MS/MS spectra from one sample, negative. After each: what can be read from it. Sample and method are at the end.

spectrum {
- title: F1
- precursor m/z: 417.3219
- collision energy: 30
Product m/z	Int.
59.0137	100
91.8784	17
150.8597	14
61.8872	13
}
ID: Ion formula probably C23H45O6-. The spectrum may be mixed. RT = 20.7 min

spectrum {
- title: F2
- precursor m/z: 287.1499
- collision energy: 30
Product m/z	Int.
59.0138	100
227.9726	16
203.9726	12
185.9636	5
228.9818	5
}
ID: Ion formula probably C14H23O6-. The spectrum may be mixed. RT = 20.7 min

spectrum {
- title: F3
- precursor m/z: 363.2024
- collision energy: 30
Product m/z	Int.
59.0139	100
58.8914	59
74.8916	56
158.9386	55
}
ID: Ion formula probably C17H31O8-. This scan alone may not settle the call. Much of the strong signal is not assigned to this ion. RT = 20.7 min

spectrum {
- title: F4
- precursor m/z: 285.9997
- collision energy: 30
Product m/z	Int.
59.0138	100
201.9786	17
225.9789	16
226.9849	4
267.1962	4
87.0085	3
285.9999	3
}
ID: Tentative formulas, best first: C6H10ClN3O6P- (69% of fragment height); C7H10Cl2N3O5- (66% of fragment height); C5H10N3O7P2- (69% of fragment height). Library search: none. The spectrum may be mixed. RT = 20.7 min

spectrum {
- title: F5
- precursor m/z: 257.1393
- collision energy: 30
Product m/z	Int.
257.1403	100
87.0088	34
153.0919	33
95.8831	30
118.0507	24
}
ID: The ion is C13H21O5-. This scan alone may not settle the call. The spectrum may be mixed. RT = 20.7 min

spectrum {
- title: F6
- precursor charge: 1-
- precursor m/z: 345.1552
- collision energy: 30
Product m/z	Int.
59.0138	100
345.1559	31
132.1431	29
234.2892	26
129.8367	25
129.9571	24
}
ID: The ion is C16H25O8-. This scan alone may not settle the call. The spectrum may be mixed. RT = 20.7 min

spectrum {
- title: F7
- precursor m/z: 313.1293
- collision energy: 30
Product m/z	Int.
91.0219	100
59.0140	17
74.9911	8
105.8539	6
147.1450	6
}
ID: Ion formula probably C15H21O7-. Another ion of the same compound would help confirm this. Much of the strong signal is not assigned to this ion. The spectrum may be mixed. RT = 20.7 min

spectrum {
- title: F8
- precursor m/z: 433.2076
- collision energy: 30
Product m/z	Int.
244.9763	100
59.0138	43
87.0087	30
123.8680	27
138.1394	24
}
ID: Ion formula probably C20H33O10-. This scan alone may not settle the call. Much of the strong signal is not assigned to this ion. The spectrum may be mixed. RT = 20.8 min

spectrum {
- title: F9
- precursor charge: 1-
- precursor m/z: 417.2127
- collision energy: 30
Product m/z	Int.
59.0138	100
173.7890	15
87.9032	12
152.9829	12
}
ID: Ion formula probably C20H33O9-. This scan alone may not settle the call. The spectrum may be mixed. RT = 20.8 min

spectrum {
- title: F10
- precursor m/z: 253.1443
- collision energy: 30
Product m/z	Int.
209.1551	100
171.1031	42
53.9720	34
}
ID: Mass differences fit CO2 to 209.1551. Ion C14H21O4-, likely [M-H]- of C14H22O4; structure open. The spectrum may be mixed. RT = 20.8 min.
Candidates for C14H22O4 [M-H]-, with the chance of each: C=C1C(=O)OC(CCCCCCCC)C1C(=O)O, p=0.26 | 4-methyl-2-octyl-5-oxo-2H-furan-3-carboxylic acid, CCCCCCCCC1OC(=O)C(C)=C1C(=O)O, p=0.06 | none of these, p=0.68

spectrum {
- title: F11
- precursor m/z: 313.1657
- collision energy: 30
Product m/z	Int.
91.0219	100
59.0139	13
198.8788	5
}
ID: Ion formula probably C16H25O6-. Another ion of the same compound would help confirm this. Much of the strong signal is not assigned to this ion. The spectrum may be mixed. RT = 20.8 min

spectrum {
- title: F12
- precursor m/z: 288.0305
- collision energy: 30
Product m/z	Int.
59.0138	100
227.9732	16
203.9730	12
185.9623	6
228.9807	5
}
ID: Tentative formulas, best first: C7H15NO7PS- (83% of fragment height). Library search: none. The spectrum may be mixed. RT = 20.8 min

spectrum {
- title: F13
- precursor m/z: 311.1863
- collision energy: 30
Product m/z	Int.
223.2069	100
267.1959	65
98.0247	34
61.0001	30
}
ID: Mass differences fit CO2 to 267.1959. Ion C17H27O5-, likely [M-H]- of C17H28O5; structure open. The spectrum may be mixed. RT = 20.8 min.
Candidates for C17H28O5 [M-H]-, with the chance of each: COC(C)(C)CCCC(C)CC=C(C(=O)O)C(C)=CC(=O)O, p=0.38 | 5-oxo-2-(1-oxododecan-2-yl)oxolane-2-carboxylic acid, CCCCCCCCCCC(C=O)C1(C(=O)O)CCC(=O)O1, p=0.03 | none of these, p=0.59

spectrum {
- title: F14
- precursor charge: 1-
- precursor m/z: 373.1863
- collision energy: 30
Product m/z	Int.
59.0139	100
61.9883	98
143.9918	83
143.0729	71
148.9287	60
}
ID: Ion formula probably C18H29O8-. Much of the strong signal is not assigned to this ion. RT = 20.8 min

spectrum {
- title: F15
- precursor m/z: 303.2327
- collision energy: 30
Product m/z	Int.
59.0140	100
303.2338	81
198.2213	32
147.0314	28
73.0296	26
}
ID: Fragment formulas: 73.0296 C3H5O2-, 59.0140 C2H3O2-. Ion C20H31O2-, likely [M-H]- of C20H32O2; structure open. The spectrum may be mixed. RT = 20.8 min

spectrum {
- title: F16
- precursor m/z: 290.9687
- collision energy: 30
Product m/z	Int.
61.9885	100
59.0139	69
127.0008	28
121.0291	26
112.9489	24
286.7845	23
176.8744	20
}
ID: Tentative formulas, best first: C8H5Cl2N4O4- (55% of fragment height). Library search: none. The spectrum may be mixed. RT = 20.8 min

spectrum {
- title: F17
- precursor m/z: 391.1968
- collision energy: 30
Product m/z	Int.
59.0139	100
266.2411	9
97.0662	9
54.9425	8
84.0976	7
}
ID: Peaks explained: 97.0662 C6H9O-, 59.0139 C2H3O2-. Ion formula probably C18H31O9-. The spectrum may be mixed. RT = 20.8 min

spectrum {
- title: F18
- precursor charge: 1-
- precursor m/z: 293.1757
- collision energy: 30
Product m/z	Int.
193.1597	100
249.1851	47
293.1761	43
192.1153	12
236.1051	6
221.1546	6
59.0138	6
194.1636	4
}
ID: Mass differences fit CO2 to 249.1851. Ion C17H25O4-, likely [M-H]- of C17H26O4; structure open. RT = 20.8 min

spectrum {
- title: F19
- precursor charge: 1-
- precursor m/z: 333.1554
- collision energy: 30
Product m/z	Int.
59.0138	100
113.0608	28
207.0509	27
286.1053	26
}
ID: Ion formula probably C15H25O8-. RT = 20.8 min

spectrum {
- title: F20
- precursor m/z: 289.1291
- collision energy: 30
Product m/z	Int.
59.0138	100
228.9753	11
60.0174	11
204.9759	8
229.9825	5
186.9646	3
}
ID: Ion formula probably C13H21O7-. Another ion of the same compound would help confirm this. The spectrum may be mixed. RT = 20.8 min

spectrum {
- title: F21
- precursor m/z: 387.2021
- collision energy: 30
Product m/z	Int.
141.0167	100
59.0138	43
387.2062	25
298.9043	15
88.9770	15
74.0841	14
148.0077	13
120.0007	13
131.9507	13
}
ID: Ion formula probably C19H31O8-. Another ion of the same compound would help confirm this. Much of the strong signal is not assigned to this ion. The spectrum may be mixed. RT = 20.8 min

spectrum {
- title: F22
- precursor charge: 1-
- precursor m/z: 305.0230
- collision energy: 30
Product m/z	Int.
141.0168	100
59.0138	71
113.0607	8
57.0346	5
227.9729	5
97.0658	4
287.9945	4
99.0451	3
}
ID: Reads as salt cluster ion (C8H12O8Na3-). The spectrum may be mixed. RT = 20.8 min

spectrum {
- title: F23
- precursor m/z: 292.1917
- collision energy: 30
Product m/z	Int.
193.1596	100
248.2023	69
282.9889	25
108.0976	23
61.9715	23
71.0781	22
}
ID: Mass differences fit CO2 to 248.2023. Ion formula probably C17H26NO3-. RT = 20.8 min

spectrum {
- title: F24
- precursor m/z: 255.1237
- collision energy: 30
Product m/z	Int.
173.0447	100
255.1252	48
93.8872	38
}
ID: The ion is C13H19O5-. This scan alone may not settle the call. The spectrum may be mixed. RT = 20.8 min

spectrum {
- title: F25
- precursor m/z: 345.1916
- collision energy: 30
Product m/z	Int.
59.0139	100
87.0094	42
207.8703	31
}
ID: Fragments: 87.0094 C3H3O3-, 59.0139 C2H3O2-. Ion formula probably C17H29O7-. The spectrum may be mixed. RT = 20.8 min

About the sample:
Source: Caenorhabditis elegans
Instrument: Thermo Orbitrap ID-X Tribrid
Sample: method: negative mode lipidomics, C18; material: whole worms (day 1 adults); time: day 1 adult; genotype: wild type; medium: NGM plates with OP50, 51 mM NaCl; sample source: C.Elegans tissue
Data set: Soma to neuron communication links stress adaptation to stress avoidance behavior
